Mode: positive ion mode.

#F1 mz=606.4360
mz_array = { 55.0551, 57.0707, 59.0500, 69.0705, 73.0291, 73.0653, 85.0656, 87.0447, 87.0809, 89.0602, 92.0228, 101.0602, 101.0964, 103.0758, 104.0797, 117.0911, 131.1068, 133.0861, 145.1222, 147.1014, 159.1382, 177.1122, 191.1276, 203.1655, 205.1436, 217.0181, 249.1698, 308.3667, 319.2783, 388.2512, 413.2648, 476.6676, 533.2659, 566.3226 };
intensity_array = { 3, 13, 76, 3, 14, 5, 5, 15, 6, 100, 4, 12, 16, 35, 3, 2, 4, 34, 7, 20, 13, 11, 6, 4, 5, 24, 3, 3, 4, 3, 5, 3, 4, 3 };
annotation = ["", "C4H9+", "C3H7O+", "", "C3H5O2+", "C4H9O+", "C5H9O+", "C4H7O2+", "C5H11O+", "", "", "C5H9O2+", "C6H13O+", "C5H11O2+", "", "", "C7H15O2+", "", "C8H17O2+", "C7H15O3+", "C9H19O2+", "", "C9H19O4+", "C11H23O3+", "C10H21O4+", "", "", "", "", "", "", "", "", ""]
Annotation: Tentative composition C35H60NO7+. Confidence 0.55. RT 2.6 min.

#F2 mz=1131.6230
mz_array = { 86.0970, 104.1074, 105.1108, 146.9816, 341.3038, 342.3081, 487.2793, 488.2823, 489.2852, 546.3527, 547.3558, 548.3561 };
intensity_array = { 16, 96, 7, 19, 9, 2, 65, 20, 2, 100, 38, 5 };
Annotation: Fragments with one fitting formula: 104.1074 C5H14NO+, 86.0970 C5H12N+. Often a marker: 104.1074 (choline); isomers are possible. No confident formula. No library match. RT 5.1 min.

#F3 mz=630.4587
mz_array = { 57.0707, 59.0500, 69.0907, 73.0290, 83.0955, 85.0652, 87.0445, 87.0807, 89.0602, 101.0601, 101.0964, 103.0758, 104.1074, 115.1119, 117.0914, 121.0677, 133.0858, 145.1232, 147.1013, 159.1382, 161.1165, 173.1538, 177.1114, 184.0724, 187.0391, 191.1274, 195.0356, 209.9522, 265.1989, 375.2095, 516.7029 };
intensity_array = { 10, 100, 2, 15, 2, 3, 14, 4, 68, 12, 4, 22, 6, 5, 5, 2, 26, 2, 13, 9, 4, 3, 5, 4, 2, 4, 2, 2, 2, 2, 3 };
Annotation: Fragments with one fitting formula: 159.1382 C9H19O2+, 117.0914 C6H13O2+, 104.1074 C5H14NO+, 103.0758 C5H11O2+, 101.0601 C5H9O2+, 89.0602 C4H9O2+, 87.0445 C4H7O2+, 73.0290 C3H5O2+. Often a marker: 89.0602 (polyethylene glycol unit); isomers are possible. No confident formula. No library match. RT 3.0 min.

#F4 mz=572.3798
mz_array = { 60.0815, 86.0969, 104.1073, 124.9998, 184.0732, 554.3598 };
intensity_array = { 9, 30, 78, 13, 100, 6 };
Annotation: Fragments with one fitting formula: 104.1073 C5H14NO+, 86.0969 C5H12N+, 60.0815 C3H10N+. Often a marker: 104.1073 (choline); isomers are possible. No confident formula. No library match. RT 3.9 min.

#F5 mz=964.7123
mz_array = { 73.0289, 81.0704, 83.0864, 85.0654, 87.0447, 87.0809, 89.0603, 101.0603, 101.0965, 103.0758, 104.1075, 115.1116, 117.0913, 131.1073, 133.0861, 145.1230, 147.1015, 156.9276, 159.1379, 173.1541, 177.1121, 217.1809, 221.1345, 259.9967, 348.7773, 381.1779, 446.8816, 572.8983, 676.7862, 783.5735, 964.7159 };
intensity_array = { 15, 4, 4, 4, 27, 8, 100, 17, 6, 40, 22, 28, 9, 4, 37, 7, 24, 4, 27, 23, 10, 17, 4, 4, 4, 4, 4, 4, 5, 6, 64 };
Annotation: Fragments with one fitting formula: 173.1541 C10H21O2+, 145.1230 C8H17O2+, 133.0861 C6H13O3+, 117.0913 C6H13O2+, 104.1075 C5H14NO+, 103.0758 C5H11O2+, 101.0965 C6H13O+, 101.0603 C5H9O2+, 89.0603 C4H9O2+, 87.0809 C5H11O+, 87.0447 C4H7O2+, 73.0289 C3H5O2+. Often a marker: 133.0861 (polyethylene glycol unit), 104.1075 (choline), 89.0603 (polyethylene glycol unit); isomers are possible. No confident formula. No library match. RT 3.2 min.

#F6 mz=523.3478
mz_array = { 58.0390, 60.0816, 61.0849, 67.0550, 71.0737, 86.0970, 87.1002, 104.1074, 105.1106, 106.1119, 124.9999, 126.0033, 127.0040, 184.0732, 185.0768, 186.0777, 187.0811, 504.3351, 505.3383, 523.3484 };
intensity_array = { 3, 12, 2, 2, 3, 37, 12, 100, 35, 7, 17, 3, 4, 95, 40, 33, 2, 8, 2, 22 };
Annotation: Fragments with one fitting formula: 104.1074 C5H14NO+, 86.0970 C5H12N+. Often a marker: 104.1074 (choline); isomers are possible. No confident formula. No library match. RT 3.3 min.

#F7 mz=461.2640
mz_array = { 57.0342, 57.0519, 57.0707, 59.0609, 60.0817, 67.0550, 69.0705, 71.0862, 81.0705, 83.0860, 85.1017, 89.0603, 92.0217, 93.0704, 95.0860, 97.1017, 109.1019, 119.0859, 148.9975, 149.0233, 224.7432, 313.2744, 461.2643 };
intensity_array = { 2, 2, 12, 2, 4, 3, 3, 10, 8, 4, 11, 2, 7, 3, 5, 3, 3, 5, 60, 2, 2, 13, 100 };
annotation = ["", "", "C4H9+", "", "", "C5H7+", "C5H9+", "C5H11+", "C6H9+", "C6H11+", "C6H13+", "C4H9O2+", "", "C7H9+", "C7H11+", "C7H13+", "C8H13+", "C9H11+", "C2H7NaO4P+", "", "", "C19H37O3+", "precursor"]
Annotation: Tentatively CCCCCCCCCCCCCCCC(=O)OCC(O)COP(=O)(OC)OC or a related isomer (C21H43O7P, [M+Na]+). Likely class: Glycerophospholipids. Confidence 0.50. RT 5.3 min.
Possible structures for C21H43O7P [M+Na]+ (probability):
- CCCCCCCCCCCCCCCC(=O)OCC(O)COP(=O)(OC)OC (0.50)
- CCCCCCCCCCCCCCCC(=O)OCC(O)COP(=O)(O)OCC (0.22)
- none of these (0.28)

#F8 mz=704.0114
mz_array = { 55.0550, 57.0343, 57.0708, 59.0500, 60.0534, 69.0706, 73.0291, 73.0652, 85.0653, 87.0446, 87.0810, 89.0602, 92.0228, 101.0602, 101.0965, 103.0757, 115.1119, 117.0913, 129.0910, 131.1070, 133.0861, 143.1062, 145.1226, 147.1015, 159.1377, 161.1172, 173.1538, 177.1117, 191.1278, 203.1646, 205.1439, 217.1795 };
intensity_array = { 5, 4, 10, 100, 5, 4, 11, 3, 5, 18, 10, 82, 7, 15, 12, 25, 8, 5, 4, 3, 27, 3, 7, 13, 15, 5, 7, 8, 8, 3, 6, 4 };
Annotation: Fragments with one fitting formula: 145.1226 C8H17O2+, 133.0861 C6H13O3+, 117.0913 C6H13O2+, 115.1119 C7H15O+, 103.0757 C5H11O2+, 101.0965 C6H13O+, 101.0602 C5H9O2+, 89.0602 C4H9O2+, 87.0810 C5H11O+, 87.0446 C4H7O2+, 73.0291 C3H5O2+. Often a marker: 133.0861 (polyethylene glycol unit), 89.0602 (polyethylene glycol unit); isomers are possible. No confident formula. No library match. RT 2.9 min.

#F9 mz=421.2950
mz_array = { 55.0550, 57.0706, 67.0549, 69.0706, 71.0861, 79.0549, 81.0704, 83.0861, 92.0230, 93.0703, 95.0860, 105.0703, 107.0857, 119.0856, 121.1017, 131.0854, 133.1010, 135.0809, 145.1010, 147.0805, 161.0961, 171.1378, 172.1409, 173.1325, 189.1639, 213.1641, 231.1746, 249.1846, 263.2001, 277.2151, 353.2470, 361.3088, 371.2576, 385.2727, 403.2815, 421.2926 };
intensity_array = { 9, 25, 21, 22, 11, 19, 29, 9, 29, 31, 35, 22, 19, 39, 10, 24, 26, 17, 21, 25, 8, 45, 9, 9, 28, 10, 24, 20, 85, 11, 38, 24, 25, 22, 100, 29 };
annotation = ["C4H7+", "C4H9+", "C5H7+", "C5H9+", "C5H11+", "C6H7+", "C6H9+", "C6H11+", "", "C7H9+", "C7H11+", "C8H9+", "C8H11+", "C9H11+", "C9H13+", "C10H11+", "C10H13+", "C9H11O+", "C11H13+", "C10H11O+", "C11H13O+", "C10H19O2+", "", "C13H17+", "C14H21+", "C16H21+", "C16H23O+", "", "", "", "", "", "", "", "", "precursor"]
Annotation: Ion formula C25H41O5+; adduct and structure open. Confidence 0.98. RT 4.4 min.

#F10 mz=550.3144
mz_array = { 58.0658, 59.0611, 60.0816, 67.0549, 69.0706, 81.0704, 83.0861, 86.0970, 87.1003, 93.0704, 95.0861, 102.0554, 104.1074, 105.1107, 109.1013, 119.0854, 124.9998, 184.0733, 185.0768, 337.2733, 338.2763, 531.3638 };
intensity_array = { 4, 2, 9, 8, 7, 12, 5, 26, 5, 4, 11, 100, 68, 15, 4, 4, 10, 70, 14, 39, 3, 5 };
annotation = ["C3H8N+", "", "C3H10N+", "C5H7+", "C5H9+", "C6H9+", "C6H11+", "C5H12N+", "", "C7H9+", "C7H11+", "C4H8NO2+", "C5H14NO+", "", "C8H13+", "", "C2H6O4P+", "C5H15NO4P+", "", "", "", ""]
Annotation: Tentative composition C26H49NO9P+. Likely class: Glycerophospholipids. Confidence 0.74. RT 4.4 min.

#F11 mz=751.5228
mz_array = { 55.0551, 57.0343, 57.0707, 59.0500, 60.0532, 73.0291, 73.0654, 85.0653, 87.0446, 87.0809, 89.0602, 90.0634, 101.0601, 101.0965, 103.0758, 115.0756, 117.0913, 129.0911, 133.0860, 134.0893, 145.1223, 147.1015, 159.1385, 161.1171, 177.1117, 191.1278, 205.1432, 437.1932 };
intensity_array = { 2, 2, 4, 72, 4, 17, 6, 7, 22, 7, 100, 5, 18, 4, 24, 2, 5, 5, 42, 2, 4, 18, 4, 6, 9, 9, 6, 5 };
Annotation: Fragments with one fitting formula: 133.0860 C6H13O3+, 117.0913 C6H13O2+, 103.0758 C5H11O2+, 101.0601 C5H9O2+, 89.0602 C4H9O2+, 87.0809 C5H11O+, 87.0446 C4H7O2+, 85.0653 C5H9O+, 73.0654 C4H9O+, 73.0291 C3H5O2+. Often a marker: 133.0860 (polyethylene glycol unit), 89.0602 (polyethylene glycol unit); isomers are possible. No confident formula. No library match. RT 2.3 min.

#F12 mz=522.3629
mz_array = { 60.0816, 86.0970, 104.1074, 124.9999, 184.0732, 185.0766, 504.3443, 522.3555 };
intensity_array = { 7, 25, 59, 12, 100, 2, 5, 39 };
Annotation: Fragments with one fitting formula: 104.1074 C5H14NO+, 86.0970 C5H12N+. Often a marker: 104.1074 (choline); isomers are possible. No confident formula. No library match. RT 3.9 min.

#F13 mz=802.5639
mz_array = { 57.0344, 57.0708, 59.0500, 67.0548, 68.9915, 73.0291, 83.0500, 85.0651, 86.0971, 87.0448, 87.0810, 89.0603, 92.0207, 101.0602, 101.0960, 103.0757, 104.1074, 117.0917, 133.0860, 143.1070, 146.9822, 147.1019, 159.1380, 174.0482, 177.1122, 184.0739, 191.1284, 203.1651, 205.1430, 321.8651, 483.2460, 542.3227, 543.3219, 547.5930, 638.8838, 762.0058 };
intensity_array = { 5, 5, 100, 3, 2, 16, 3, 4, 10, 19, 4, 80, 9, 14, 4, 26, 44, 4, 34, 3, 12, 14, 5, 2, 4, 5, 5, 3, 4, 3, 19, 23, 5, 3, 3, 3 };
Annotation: Fragments with one fitting formula: 147.1019 C7H15O3+, 133.0860 C6H13O3+, 104.1074 C5H14NO+, 103.0757 C5H11O2+, 101.0602 C5H9O2+, 89.0603 C4H9O2+, 87.0448 C4H7O2+, 86.0971 C5H12N+, 73.0291 C3H5O2+. Often a marker: 133.0860 (polyethylene glycol unit), 104.1074 (choline), 89.0603 (polyethylene glycol unit); isomers are possible. No confident formula. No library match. RT 3.2 min.

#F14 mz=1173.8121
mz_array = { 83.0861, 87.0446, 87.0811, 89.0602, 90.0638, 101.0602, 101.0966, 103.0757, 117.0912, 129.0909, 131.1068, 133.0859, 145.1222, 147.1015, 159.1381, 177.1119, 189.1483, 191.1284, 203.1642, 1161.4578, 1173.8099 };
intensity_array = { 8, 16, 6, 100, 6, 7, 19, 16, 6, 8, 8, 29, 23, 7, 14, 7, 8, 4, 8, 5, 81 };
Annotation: Fragments with one fitting formula: 159.1381 C9H19O2+, 133.0859 C6H13O3+, 131.1068 C7H15O2+, 117.0912 C6H13O2+, 103.0757 C5H11O2+, 101.0966 C6H13O+, 101.0602 C5H9O2+, 89.0602 C4H9O2+, 87.0811 C5H11O+, 87.0446 C4H7O2+, 83.0861 C6H11+. Often a marker: 133.0859 (polyethylene glycol unit), 89.0602 (polyethylene glycol unit); isomers are possible. No confident formula. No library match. RT 2.0 min.

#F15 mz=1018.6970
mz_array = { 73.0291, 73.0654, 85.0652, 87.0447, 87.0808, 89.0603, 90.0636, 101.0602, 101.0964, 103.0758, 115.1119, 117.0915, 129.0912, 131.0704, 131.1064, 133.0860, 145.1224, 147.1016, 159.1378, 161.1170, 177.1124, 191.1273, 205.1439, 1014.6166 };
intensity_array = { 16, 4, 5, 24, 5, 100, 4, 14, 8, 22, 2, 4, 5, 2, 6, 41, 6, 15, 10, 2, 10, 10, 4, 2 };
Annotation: Fragments with one fitting formula: 145.1224 C8H17O2+, 133.0860 C6H13O3+, 129.0912 C7H13O2+, 103.0758 C5H11O2+, 101.0964 C6H13O+, 101.0602 C5H9O2+, 89.0603 C4H9O2+, 87.0808 C5H11O+, 87.0447 C4H7O2+, 85.0652 C5H9O+, 73.0291 C3H5O2+. Often a marker: 133.0860 (polyethylene glycol unit), 89.0603 (polyethylene glycol unit); isomers are possible. No confident formula. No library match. RT 2.4 min.

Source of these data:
Species: Homo sapiens
Acquired on: Q-Exactive MS
Study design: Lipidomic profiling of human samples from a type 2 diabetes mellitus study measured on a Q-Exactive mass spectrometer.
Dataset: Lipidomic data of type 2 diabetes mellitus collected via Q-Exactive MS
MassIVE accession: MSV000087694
